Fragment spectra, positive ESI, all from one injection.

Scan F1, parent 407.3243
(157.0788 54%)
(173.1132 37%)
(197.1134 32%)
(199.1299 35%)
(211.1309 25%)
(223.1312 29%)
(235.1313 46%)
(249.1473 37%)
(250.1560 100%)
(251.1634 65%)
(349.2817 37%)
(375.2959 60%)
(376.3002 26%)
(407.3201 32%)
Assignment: Losses from the precursor: CH4O to 375.2959. RT 6.7 min.

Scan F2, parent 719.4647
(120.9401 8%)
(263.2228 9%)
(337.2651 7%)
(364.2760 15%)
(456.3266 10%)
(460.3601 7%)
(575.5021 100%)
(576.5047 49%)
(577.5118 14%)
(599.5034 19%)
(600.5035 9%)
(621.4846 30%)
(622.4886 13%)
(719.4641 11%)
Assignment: Ion formula probably C39H69NaO8P+. This scan alone may not settle the call. RT 6.7 min.

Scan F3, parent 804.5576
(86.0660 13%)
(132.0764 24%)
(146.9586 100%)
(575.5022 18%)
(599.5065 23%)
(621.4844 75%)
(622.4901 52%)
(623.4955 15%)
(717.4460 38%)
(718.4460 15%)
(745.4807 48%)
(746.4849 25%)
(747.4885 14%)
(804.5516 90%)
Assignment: Ion formula probably C44H80NNaO8P+. This ion alone may not settle the call. (p = 0.62). RT 7.8 min.
Peak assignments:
622.4901 C35H70NNaO4P+
717.4460 C39H67NaO8P+ (C5H13N lost)
745.4807 C41H71NaO8P+ (C3H9N lost)
746.4849 C41H72NaO8P+•
804.5516 C44H80NNaO8P+ precursor

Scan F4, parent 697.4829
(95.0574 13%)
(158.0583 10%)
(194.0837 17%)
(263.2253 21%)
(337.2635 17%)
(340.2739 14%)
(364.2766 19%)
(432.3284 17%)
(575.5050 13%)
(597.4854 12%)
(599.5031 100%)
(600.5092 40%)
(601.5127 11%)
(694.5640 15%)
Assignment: C39H70O8P+; most likely C39H69O8P as [M+H]+. No structure assigned. Likely class: Glycerophospholipids. (p = 0.90). RT 6.8 min.
Peak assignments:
364.2766 C26H36O+•
575.5050 C37H67O4+
597.4854 C39H65O4+ (H5O4P lost)
599.5031 C39H67O4+ (H3PO4 lost)

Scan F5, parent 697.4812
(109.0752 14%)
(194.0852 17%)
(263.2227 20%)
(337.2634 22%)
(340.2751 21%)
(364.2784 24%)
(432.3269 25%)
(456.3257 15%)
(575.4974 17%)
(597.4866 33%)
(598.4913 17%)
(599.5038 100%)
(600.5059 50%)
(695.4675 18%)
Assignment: C39H70O8P+; most likely C39H69O8P as [M+H]+. No structure assigned. Likely class: Glycerophospholipids. (p = 0.89). RT 7.0 min.
Peak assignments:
263.2227 C14H31O4+
340.2751 C24H36O+•
456.3257 C29H44O4+•
597.4866 C39H65O4+ (H5O4P lost)
599.5038 C39H67O4+ (H3PO4 lost)

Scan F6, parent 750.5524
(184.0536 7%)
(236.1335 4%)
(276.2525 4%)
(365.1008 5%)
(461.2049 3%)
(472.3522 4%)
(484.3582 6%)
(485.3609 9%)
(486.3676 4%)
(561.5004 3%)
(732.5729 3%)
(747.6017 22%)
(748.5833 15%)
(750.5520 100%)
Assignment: Ion formula probably C43H76NO9+. This scan alone may not settle the call. RT 7.2 min.

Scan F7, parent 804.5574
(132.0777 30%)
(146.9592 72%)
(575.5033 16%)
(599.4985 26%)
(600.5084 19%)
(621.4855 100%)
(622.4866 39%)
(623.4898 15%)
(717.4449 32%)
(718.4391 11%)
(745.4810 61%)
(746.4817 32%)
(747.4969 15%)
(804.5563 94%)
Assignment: Ion formula probably C44H80NNaO8P+. This ion alone may not settle the call. (p = 0.63). RT 7.8 min.
Peak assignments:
132.0777 C7H11NNa+
717.4449 C39H67NaO8P+ (C5H13N lost)
718.4391 C38H66NNaO8P+ (C6H14 lost)
745.4810 C41H71NaO8P+ (C3H9N lost)
746.4817 C41H72NaO8P+•
804.5563 C44H80NNaO8P+ precursor

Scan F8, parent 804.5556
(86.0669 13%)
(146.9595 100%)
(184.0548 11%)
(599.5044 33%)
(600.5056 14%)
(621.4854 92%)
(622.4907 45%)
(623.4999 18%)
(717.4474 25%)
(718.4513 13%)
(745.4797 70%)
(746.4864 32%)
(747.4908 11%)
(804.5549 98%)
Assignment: Ion formula probably C44H80NNaO8P+. This scan alone may not settle the call. (p = 0.68). RT 7.2 min.
Peak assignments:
599.5044 C39H67O4+
717.4474 C39H67NaO8P+ (C5H13N lost)
718.4513 C39H68NaO8P+•
745.4797 C41H71NaO8P+ (C3H9N lost)
746.4864 C41H72NaO8P+•
804.5549 C44H80NNaO8P+ precursor

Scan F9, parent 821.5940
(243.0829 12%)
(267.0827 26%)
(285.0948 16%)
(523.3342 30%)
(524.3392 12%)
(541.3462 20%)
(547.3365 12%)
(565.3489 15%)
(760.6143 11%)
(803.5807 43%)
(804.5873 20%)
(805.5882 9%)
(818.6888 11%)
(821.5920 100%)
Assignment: Losses from the precursor: H2O to 803.5807. RT 7.6 min.

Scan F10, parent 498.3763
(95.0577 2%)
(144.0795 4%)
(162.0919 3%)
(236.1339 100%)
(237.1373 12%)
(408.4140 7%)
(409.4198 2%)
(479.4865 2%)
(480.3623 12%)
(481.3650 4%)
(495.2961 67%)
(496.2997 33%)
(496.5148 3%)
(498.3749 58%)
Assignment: Ion formula probably C35H48NO+. May be an in-source fragment. Much of the strong signal is not assigned to this ion. RT 6.8 min.

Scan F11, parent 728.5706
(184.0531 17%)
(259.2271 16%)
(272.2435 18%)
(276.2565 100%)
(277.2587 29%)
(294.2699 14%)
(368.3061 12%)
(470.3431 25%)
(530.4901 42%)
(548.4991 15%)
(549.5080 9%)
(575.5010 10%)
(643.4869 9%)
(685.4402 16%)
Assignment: Ion formula probably C41H78NO9+. Much of the strong signal is not assigned to this ion. RT 7.2 min.

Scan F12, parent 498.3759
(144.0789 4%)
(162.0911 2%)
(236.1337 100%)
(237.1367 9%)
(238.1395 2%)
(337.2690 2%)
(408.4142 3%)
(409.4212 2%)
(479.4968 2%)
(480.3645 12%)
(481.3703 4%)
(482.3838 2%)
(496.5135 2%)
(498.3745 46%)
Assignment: Ion formula probably C35H48NO+. May be an in-source fragment. Much of the strong signal is not assigned to this ion. RT 6.9 min.

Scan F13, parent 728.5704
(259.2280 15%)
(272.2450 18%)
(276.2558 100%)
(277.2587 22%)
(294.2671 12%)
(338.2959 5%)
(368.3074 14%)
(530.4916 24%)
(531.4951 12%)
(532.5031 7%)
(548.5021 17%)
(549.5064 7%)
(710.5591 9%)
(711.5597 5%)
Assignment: Ion formula probably C41H78NO9+. This scan alone may not settle the call. RT 7.1 min.

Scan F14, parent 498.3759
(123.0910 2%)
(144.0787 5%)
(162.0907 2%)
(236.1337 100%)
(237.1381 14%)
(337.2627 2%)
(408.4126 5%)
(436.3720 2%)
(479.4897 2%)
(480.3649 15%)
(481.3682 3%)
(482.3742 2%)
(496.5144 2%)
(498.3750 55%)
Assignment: Ion formula probably C35H48NO+. May be an in-source fragment. Much of the strong signal is not assigned to this ion. RT 6.9 min.

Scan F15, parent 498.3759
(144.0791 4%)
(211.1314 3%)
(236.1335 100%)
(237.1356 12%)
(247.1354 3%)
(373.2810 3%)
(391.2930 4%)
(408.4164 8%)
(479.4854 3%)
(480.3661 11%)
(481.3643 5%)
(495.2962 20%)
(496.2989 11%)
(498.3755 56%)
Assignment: Ion formula probably C35H48NO+. May be an in-source fragment. Much of the strong signal is not assigned to this ion. RT 6.8 min.

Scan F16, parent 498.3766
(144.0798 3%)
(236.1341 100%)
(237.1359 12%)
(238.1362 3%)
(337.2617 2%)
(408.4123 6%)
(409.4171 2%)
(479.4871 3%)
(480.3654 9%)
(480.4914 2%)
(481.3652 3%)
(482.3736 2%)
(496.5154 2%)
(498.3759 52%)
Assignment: Ion formula probably C35H48NO+. May be an in-source fragment. Much of the strong signal is not assigned to this ion. RT 6.7 min.

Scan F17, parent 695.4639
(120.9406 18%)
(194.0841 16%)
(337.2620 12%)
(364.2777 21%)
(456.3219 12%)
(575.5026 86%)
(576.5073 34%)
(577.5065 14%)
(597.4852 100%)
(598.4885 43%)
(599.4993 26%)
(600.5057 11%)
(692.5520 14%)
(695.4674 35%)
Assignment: Likely the lipid PA 34:2 (C37H69O8P, [M+Na]+). (p = 0.89). RT 7.5 min.
Peak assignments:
364.2777 C26H36O+•
575.5026 C35H68NaO4+
597.4852 C37H66NaO4+ (H3PO4 lost)
599.4993 C37H68NaO4+ (HO4P lost)
695.4674 C37H69NaO8P+ precursor

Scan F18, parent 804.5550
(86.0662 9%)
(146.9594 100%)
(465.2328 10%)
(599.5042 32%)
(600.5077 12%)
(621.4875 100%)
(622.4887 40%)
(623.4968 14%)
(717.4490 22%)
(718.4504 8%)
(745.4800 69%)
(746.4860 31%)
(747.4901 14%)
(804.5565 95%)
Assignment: Ion formula probably C44H80NNaO8P+. This spectrum alone may not be enough to confirm it. (p = 0.52). RT 7.3 min.
Peak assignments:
717.4490 C39H67NaO8P+ (C5H13N lost)
745.4800 C41H71NaO8P+ (C3H9N lost)
804.5565 C44H80NNaO8P+ precursor

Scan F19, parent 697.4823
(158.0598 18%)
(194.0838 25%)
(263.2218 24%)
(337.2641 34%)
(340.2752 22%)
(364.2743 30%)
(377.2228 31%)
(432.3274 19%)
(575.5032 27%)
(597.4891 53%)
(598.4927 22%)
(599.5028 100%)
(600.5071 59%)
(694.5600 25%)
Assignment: C39H70O8P+; most likely C39H69O8P as [M+H]+. No structure assigned. Likely class: Glycerophospholipids. (p = 0.85). RT 7.0 min.
Peak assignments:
263.2218 C14H31O4+
340.2752 C24H36O+•
377.2228 C22H34O3P+
575.5032 C37H67O4+
597.4891 C39H65O4+ (H5O4P lost)
599.5028 C39H67O4+ (H3PO4 lost)

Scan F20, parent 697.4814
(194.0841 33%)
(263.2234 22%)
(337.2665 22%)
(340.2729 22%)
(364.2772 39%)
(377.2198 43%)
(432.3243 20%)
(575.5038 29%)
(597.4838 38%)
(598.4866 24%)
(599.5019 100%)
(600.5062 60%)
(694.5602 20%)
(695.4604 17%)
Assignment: Ion formula C39H70O8P+; adduct and structure open. This scan alone may not settle the call. RT 7.1 min.

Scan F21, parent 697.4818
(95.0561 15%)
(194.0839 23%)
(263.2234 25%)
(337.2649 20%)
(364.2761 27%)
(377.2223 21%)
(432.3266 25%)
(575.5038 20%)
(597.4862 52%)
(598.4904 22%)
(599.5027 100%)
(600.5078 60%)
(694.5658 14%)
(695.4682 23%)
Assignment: C39H70O8P+; most likely C39H69O8P as [M+H]+. No structure assigned. Likely class: Glycerophospholipids. (p = 0.89). RT 7.0 min.
Peak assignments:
364.2761 C26H36O+•
377.2223 C22H34O3P+
575.5038 C37H67O4+
597.4862 C39H65O4+ (H5O4P lost)
599.5027 C39H67O4+ (H3PO4 lost)

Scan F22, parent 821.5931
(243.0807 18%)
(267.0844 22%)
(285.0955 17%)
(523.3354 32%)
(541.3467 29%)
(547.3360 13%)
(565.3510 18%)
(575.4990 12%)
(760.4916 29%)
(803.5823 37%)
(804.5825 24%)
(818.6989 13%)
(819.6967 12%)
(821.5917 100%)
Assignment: Losses from the precursor: H2O to 803.5823. RT 7.0 min.

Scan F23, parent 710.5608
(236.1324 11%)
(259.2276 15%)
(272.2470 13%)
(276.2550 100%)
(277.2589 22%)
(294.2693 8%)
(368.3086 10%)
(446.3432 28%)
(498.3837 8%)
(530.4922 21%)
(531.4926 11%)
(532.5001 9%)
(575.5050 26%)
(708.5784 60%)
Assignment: Ion formula probably C41H76NO8+. This scan alone may not settle the call. RT 7.1 min.

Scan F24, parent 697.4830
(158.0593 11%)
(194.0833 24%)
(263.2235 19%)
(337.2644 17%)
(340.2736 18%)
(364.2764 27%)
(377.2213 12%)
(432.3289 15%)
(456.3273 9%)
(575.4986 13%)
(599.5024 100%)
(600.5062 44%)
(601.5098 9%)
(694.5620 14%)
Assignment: C39H70O8P+; most likely C39H69O8P as [M+H]+. No structure assigned. RT 6.7 min.

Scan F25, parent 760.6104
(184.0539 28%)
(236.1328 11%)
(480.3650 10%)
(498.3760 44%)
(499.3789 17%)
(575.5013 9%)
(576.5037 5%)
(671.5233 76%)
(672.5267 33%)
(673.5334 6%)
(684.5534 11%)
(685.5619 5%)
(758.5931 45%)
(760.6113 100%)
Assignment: Ion formula probably C46H82NO7+. This scan alone may not settle the call. RT 7.9 min.

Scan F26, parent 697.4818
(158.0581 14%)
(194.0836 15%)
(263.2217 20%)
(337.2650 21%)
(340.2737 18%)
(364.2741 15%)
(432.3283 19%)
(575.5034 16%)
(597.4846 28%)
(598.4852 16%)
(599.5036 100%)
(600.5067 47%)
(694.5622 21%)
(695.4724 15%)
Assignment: C39H70O8P+; most likely C39H69O8P as [M+H]+. No structure assigned. RT 6.9 min.

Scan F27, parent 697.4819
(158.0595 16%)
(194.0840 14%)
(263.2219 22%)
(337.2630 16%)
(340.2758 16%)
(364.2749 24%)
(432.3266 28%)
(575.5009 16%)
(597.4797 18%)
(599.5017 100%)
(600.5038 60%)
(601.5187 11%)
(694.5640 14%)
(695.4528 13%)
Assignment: C39H70O8P+; most likely C39H69O8P as [M+H]+. No structure assigned. RT 6.9 min.

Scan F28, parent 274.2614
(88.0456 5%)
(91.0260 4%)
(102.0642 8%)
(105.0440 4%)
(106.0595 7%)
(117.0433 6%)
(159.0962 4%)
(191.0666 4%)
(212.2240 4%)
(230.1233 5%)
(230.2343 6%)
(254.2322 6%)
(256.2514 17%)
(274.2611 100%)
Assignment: Losses from the precursor: H2O to 256.2514. RT 7.7 min.

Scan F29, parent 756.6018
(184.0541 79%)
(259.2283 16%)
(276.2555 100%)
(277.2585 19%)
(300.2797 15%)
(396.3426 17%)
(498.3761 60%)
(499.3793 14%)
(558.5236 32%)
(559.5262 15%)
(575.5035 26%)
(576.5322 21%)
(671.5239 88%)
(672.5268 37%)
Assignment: Ion formula probably C43H82NO9+. This scan alone may not settle the call. RT 7.6 min.

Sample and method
Study organism: Several mushrooms species
Acquired on: impact HD
Extract: methanol
Setting: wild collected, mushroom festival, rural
Material: mushroom fruiting body tissue
Project: Mount Pisgah Mushrooms 2019 Samples
Accession: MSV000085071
